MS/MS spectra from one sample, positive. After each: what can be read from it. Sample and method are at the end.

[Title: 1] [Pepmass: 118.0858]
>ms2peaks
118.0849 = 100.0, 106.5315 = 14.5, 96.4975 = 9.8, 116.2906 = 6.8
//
Best ion formula, uncertain: C5H12NO2+. Possibly formed in the source. It comes off at 1.3 min.

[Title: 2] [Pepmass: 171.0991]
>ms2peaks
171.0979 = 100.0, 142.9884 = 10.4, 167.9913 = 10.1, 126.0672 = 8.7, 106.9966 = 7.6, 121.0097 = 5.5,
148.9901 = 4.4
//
Best ion formula, uncertain: C7H16NaO3+. This scan alone may not settle the call. It comes off at 1.8 min.

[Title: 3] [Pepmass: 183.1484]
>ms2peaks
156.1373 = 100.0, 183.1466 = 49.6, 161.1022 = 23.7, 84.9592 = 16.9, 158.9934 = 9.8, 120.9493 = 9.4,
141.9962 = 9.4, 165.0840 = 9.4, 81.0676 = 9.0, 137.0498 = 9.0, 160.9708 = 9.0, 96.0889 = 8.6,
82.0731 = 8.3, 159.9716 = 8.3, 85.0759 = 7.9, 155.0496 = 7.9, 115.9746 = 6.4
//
Likely formula C10H18N2O ([M+H]+, ion C10H19N2O+). This scan alone may not settle the call. Estimated probability 0.75. It comes off at 2.8 min.
Assigned peaks: 85.0759 C4H9N2+; 156.1373 C9H18NO+; 183.1466 precursor

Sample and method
Species: Homo sapiens
Mass spectrometer: maXis
This injection: method: reverse phase C18, ESI positive, maXis II; material: feces; extract: methanol-water (1:1); clinical group: liver cirrhosis
Data set: twin study
Tags: fecal, NAFLD, twins
